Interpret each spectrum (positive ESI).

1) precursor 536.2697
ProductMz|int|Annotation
120.0845|100|
197.1288|74|C10H17N2O2+
129.1036|70|C6H13N2O+
110.0759|63|
86.1040|50|
215.1414|49|
201.1232|46|C9H17N2O3+
102.0586|40|
276.1345|37|C14H18N3O3+
159.0769|36|C6H11N2O3+
175.1222|33|
234.1253|32|C12H16N3O2+
187.1446|30|C9H19N2O2+
171.1163|30|
136.0785|29|
277.1173|28|
199.1061|28|
101.0747|26|
Interpretation: Ion formula probably C25H38N5O8+. A better scan would help confirm this. Confidence 0.89. Retention time: 3.6 min.

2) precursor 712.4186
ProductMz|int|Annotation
486.2571|100|C21H36N5O8+
284.1249|88|C12H18N3O5+
397.2073|40|C17H33O10+
487.2586|27|
129.1048|17|
398.2069|15|C19H30N2O7+•
369.2170|15|
285.1267|14|
211.1463|14|
136.0778|13|
155.0838|12|
229.1557|11|C11H21N2O3+
244.1700|11|C16H22NO+
228.1322|11|
110.0738|11|
185.1659|10|C10H21N2O+
199.1771|10|
159.0903|9|
Interpretation: C33H58N7O10+; most likely C33H57N7O10 as [M+H]+. No structure assigned. Confidence 0.85. Retention time: 3.7 min.

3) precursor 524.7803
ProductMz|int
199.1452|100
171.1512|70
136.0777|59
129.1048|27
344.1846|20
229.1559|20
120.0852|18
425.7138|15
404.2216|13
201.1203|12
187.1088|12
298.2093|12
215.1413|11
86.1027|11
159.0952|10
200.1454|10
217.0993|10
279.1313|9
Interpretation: Unknown. Retention time: 3.6 min.

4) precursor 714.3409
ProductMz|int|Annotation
486.2541|100|
487.2583|30|
712.4203|29|
714.3484|10|C34H48N7O10+ precursor
284.1222|10|
623.3765|8|
397.2061|6|C13H29N6O8+
488.2546|6|
510.2889|5|
228.1355|5|C10H18N3O3+
229.1550|5|C11H21N2O3+
341.2166|4|
454.2986|4|
201.1238|4|C9H17N2O3+
711.3560|4|
229.1203|4|
369.2115|4|
203.1005|4|
Interpretation: C34H48N7O10+; most likely C34H47N7O10 as [M+H]+. No structure assigned. A better scan would help confirm this. Confidence 0.76. Retention time: 3.6 min.

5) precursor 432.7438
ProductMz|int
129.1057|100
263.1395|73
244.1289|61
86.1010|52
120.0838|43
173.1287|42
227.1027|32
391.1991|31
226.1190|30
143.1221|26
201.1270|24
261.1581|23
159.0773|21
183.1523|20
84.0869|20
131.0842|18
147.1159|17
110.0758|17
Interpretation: Low-mass fragments fit 159.0773 C6H11N2O3+. Retention time: 3.7 min.

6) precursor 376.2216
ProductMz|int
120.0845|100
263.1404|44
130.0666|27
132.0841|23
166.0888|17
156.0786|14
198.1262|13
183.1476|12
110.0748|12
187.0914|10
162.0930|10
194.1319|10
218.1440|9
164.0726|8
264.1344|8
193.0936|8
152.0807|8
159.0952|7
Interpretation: Ion formula probably C20H30N3O4+. A better scan would help confirm this. Much of the strong signal is not assigned to this ion. Retention time: 3.7 min.

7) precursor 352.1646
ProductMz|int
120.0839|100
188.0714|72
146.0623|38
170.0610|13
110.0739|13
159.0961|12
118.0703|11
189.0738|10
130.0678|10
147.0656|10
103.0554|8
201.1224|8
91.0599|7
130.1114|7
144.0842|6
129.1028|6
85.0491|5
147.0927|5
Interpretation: Ion formula probably C20H22N3O3+. A better scan would help confirm this. Much of the strong signal is not assigned to this ion. Retention time: 3.7 min.

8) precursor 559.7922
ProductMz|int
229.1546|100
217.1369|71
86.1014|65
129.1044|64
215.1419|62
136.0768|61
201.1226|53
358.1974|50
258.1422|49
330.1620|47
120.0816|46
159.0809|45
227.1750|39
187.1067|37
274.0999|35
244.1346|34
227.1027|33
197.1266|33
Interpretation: Low-mass fragments fit 120.0816 C8H10N+. Retention time: 3.7 min.

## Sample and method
Organism or sample type: Mus musculus
Acquired on: maXis 4G
Treatment: glycocholic acid gavage
Material: duodenum
Extract: methanol-water (7:3)
Data set: Bile acids gavage experiment
